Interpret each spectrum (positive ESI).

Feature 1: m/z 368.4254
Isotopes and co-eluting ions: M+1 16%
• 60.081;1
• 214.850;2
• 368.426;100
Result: Ion formula probably C25H54N+. This scan alone may not settle the call. Retention 8.5 min.

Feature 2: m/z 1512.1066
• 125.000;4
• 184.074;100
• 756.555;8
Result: A weak lead: PC 34:3, C42H78NO8P, [2M+H]+. Another ion of the same compound would help confirm this. Retention 9.3 min.
Peak assignments: 184.074 C5H15NO4P+

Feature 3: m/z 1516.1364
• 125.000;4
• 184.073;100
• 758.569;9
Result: A weak lead: PC 34:2, C42H80NO8P, [2M+H]+. Another ion of the same compound would help confirm this. Retention 10.0 min.
Peak assignments: 184.073 C5H15NO4P+; 125.000 C2H6O4P+

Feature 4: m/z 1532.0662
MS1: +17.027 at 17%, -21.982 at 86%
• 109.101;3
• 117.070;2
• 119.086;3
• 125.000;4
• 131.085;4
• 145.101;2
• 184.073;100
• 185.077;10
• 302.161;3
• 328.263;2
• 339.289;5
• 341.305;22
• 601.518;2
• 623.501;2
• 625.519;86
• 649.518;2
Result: Likely the lipid PE 38:5 (C43H76NO8P, [2M+H]+). Another ion of the same compound would help confirm this. Retention 10.1 min.
Peak assignments: 341.305 C21H41O3+; 184.073 C5H15NO4P+

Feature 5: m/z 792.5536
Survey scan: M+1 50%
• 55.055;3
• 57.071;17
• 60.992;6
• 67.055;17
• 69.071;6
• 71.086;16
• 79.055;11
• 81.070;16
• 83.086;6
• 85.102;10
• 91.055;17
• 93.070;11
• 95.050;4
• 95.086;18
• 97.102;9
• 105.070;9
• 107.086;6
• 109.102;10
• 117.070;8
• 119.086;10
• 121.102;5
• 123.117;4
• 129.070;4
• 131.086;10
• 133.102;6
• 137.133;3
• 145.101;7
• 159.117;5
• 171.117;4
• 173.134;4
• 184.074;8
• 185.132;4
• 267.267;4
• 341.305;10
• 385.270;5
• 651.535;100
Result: The ion is C45H79NO8P+. Likely class: Glycerophospholipids. Retention 10.3 min.
Peak assignments: 184.074 C5H15NO4P+; 173.134 C13H17+; 159.117 C12H15+; 145.101 C11H13+; 133.102 C10H13+; 131.086 C10H11+; 129.070 C10H9+; 123.117 C9H15+; 121.102 C9H13+; 119.086 C9H11+; 117.070 C9H9+; 109.102 C8H13+; 107.086 C8H11+; 105.070 C8H9+; 97.102 C7H13+; 95.086 C7H11+; 93.070 C7H9+; 91.055 C7H7+; 85.102 C6H13+; 83.086 C6H11+; 81.070 C6H9+; 79.055 C6H7+; 71.086 C5H11+; 69.071 C5H9+; 67.055 C5H7+; 60.992 CHO3+; 57.071 C4H9+

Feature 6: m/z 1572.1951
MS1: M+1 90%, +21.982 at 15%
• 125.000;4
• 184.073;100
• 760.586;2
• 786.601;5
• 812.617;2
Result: Likely the lipid PC 36:2 (C44H84NO8P, [2M+H]+). Another ion of the same compound would help confirm this. Retention 10.8 min.
Peak assignments: 184.073 C5H15NO4P+

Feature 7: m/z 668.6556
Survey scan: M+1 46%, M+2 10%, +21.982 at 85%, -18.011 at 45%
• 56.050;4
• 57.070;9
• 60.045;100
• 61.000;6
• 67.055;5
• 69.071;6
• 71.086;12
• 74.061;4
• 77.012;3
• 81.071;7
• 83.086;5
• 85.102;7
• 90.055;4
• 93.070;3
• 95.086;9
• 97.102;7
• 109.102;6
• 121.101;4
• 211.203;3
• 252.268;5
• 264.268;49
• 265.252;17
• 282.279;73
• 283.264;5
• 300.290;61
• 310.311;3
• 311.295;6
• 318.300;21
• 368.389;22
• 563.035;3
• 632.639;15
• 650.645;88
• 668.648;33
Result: Likely the lipid Cer 42:0;O3 (C42H85NO4, [M+H]+). Retention 12.6 min.
Peak assignments: 650.645 C42H84NO3+ loss of H2O; 632.639 C42H82NO2+ loss of 2 H2O; 368.389 C24H50NO+; 318.300 C18H40NO3+; 311.295 C20H39O2+; 300.290 C18H38NO2+; 283.264 C18H35O2+; 282.279 C18H36NO+; 264.268 C18H34N+; 121.101 C9H13+; 109.102 C8H13+; 97.102 C7H13+; 95.086 C7H11+; 85.102 C6H13+; 83.086 C6H11+; 81.071 C6H9+; 71.086 C5H11+; 69.071 C5H9+; 67.055 C5H7+; 60.045 C2H6NO+; 57.070 C4H9+; 56.050 C3H6N+

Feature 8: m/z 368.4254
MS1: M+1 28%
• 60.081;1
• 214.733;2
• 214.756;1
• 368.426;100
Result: Ion formula probably C25H54N+. This scan alone may not settle the call. Retention 12.6 min.

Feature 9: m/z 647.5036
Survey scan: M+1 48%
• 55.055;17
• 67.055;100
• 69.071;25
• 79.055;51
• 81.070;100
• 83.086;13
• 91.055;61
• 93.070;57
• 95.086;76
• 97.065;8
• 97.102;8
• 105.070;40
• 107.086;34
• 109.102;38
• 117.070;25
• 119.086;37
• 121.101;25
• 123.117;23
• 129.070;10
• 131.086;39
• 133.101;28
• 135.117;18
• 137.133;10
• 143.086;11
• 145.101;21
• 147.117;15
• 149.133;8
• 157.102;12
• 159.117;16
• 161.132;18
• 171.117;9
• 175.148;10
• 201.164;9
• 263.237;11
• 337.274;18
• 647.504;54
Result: C43H67O4+; most likely C43H68O5 as [M+H-H2O]+. No structure assigned. Retention 13.5 min.
Peak assignments: 647.504 C43H67O4+ (precursor); 337.274 C21H37O3+; 263.237 C18H31O+; 201.164 C15H21+; 171.117 C13H15+; 161.132 C12H17+; 159.117 C12H15+; 157.102 C12H13+; 149.133 C11H17+; 147.117 C11H15+; 145.101 C11H13+; 143.086 C11H11+; 137.133 C10H17+; 135.117 C10H15+; 133.101 C10H13+; 131.086 C10H11+; 129.070 C10H9+; 123.117 C9H15+; 121.101 C9H13+; 119.086 C9H11+; 117.070 C9H9+; 109.102 C8H13+; 107.086 C8H11+; 105.070 C8H9+; 97.102 C7H13+; 97.065 C6H9O+; 95.086 C7H11+; 93.070 C7H9+; 91.055 C7H7+; 83.086 C6H11+; 81.070 C6H9+; 79.055 C6H7+; 69.071 C5H9+; 67.055 C5H7+; 55.055 C4H7+

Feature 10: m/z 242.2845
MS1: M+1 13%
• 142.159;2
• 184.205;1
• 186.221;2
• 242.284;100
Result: Likely Tetrabutylammonium, CCCC[N+](CCCC)(CCCC)CCCC or a close isomer (C16H36N, [M]+). Likely class: Organonitrogen compounds. Retention 13.5 min.
Ranked candidates for C16H36N [M]+: Tetrabutylammonium, CCCC[N+](CCCC)(CCCC)CCCC 48%; none of these 52%
Peak assignments: 242.284 C16H36N+ (precursor); 186.221 C12H28N+ loss of C4H8; 142.159 C9H20N+

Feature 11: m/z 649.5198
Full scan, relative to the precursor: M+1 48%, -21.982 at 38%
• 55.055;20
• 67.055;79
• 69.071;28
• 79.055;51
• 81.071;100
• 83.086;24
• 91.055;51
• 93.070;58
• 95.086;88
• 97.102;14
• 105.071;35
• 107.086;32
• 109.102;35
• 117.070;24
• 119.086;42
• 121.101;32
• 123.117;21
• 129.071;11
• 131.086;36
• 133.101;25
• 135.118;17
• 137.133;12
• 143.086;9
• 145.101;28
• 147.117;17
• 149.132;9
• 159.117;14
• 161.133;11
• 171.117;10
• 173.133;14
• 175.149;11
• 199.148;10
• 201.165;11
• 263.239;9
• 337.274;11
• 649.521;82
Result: C43H69O4+; most likely C43H70O5 as [M+H-H2O]+. No structure assigned. Likely class: Glycerolipids. Retention 14.0 min.
Peak assignments: 649.521 C43H69O4+ (precursor); 337.274 C21H37O3+; 263.239 C18H31O+; 201.165 C15H21+; 199.148 C15H19+; 175.149 C13H19+; 173.133 C13H17+; 171.117 C13H15+; 161.133 C12H17+; 159.117 C12H15+; 147.117 C11H15+; 145.101 C11H13+; 143.086 C11H11+; 137.133 C10H17+; 135.118 C10H15+; 133.101 C10H13+; 131.086 C10H11+; 129.071 C10H9+; 123.117 C9H15+; 121.101 C9H13+; 119.086 C9H11+; 117.070 C9H9+; 109.102 C8H13+; 107.086 C8H11+; 105.071 C8H9+; 97.102 C7H13+; 95.086 C7H11+; 93.070 C7H9+; 91.055 C7H7+; 83.086 C6H11+; 81.071 C6H9+; 79.055 C6H7+; 69.071 C5H9+; 67.055 C5H7+; 55.055 C4H7+

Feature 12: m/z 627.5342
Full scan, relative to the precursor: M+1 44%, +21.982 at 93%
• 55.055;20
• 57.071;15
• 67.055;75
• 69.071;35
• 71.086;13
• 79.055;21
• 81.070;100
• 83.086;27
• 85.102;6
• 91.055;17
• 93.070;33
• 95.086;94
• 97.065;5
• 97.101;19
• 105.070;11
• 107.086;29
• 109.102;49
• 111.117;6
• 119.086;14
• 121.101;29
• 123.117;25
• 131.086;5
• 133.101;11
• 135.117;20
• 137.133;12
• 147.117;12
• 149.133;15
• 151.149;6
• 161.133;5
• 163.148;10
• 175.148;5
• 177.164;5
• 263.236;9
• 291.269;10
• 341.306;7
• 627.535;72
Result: C41H71O4+; most likely C41H72O5 as [M+H-H2O]+. No structure assigned. Likely class: Glycerolipids. Retention 14.1 min.
Peak assignments: 627.535 C41H71O4+ (precursor); 341.306 C21H41O3+; 291.269 C20H35O+; 177.164 C13H21+; 175.148 C13H19+; 163.148 C12H19+; 161.133 C12H17+; 151.149 C11H19+; 149.133 C11H17+; 147.117 C11H15+; 137.133 C10H17+; 135.117 C10H15+; 133.101 C10H13+; 131.086 C10H11+; 123.117 C9H15+; 121.101 C9H13+; 119.086 C9H11+; 111.117 C8H15+; 109.102 C8H13+; 107.086 C8H11+; 105.070 C8H9+; 97.101 C7H13+; 97.065 C6H9O+; 95.086 C7H11+; 93.070 C7H9+; 91.055 C7H7+; 85.102 C6H13+; 83.086 C6H11+; 81.070 C6H9+; 79.055 C6H7+; 71.086 C5H11+; 69.071 C5H9+; 67.055 C5H7+; 57.071 C4H9+; 55.055 C4H7+

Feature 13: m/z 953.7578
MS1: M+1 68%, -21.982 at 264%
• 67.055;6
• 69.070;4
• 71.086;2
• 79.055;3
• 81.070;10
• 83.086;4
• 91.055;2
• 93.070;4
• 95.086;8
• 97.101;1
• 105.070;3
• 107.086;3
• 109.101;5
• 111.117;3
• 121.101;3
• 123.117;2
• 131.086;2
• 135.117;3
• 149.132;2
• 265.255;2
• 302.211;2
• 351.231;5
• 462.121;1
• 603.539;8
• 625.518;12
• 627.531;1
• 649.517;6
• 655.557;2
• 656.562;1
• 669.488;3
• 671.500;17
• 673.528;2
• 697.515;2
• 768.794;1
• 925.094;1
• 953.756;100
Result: Ion formula probably C61H102NaO6+. Another ion of the same compound would help confirm this. Retention 14.1 min.
Peak assignments: 953.756 C61H102NaO6+ (precursor); 669.488 C43H66NaO4+; 649.517 C41H70NaO4+; 625.518 C39H70NaO4+; 603.539 C39H71O4+; 351.231 C22H32NaO2+; 149.132 C11H17+; 135.117 C10H15+; 131.086 C10H11+; 123.117 C9H15+; 121.101 C9H13+; 111.117 C8H15+; 109.101 C8H13+; 107.086 C8H11+; 105.070 C8H9+; 97.101 C7H13+; 95.086 C7H11+; 93.070 C7H9+; 91.055 C7H7+; 83.086 C6H11+; 81.070 C6H9+; 79.055 C6H7+; 71.086 C5H11+; 69.070 C5H9+; 67.055 C5H7+

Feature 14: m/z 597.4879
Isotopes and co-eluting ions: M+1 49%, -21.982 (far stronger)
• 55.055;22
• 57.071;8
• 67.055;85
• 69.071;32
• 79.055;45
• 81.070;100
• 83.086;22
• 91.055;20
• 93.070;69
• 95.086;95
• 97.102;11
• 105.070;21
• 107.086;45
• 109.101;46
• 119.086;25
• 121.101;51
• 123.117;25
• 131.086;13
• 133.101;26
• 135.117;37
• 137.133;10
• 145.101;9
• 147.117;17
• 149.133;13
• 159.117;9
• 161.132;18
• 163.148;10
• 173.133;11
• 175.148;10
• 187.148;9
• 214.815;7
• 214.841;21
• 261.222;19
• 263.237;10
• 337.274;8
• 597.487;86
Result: Ion formula probably C39H65O4+. Retention 14.2 min.
Peak assignments: 597.487 C39H65O4+ (precursor); 337.274 C21H37O3+; 261.222 C18H29O+; 175.148 C13H19+; 173.133 C13H17+; 163.148 C12H19+; 161.132 C12H17+; 159.117 C12H15+; 149.133 C11H17+; 147.117 C11H15+; 145.101 C11H13+; 137.133 C10H17+; 135.117 C10H15+; 133.101 C10H13+; 131.086 C10H11+; 123.117 C9H15+; 121.101 C9H13+; 119.086 C9H11+; 109.101 C8H13+; 107.086 C8H11+; 105.070 C8H9+; 97.102 C7H13+; 95.086 C7H11+; 93.070 C7H9+; 91.055 C7H7+; 83.086 C6H11+; 81.070 C6H9+; 79.055 C6H7+; 69.071 C5H9+; 67.055 C5H7+; 57.071 C4H9+; 55.055 C4H7+

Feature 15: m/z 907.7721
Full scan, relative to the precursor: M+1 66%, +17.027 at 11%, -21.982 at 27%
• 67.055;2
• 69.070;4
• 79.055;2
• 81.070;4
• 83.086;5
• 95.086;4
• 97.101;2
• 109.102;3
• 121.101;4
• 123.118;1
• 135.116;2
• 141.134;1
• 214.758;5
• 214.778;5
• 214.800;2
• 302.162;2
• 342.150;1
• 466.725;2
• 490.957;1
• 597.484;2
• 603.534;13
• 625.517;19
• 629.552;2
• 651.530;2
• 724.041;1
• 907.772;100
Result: Ion formula probably C57H104NaO6+. Retention 14.7 min.
Peak assignments: 907.772 C57H104NaO6+ (precursor); 625.517 C39H70NaO4+; 135.116 C10H15+; 123.118 C9H15+; 121.101 C9H13+; 109.102 C8H13+; 97.101 C7H13+; 95.086 C7H11+; 83.086 C6H11+; 81.070 C6H9+; 79.055 C6H7+; 69.070 C5H9+; 67.055 C5H7+

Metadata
Organism: Mus musculus
Acquired on: Thermo Q Exactive HF-X Orbitrap
This injection: strain: C57BL/6J; extract: water/methanol/MTBE liquid-liquid partition; material: liver; method: reversed phase C18 lipidomics, positive/negative switching; genotype: wild type; experimental factor(s): p53 +/+
Dataset: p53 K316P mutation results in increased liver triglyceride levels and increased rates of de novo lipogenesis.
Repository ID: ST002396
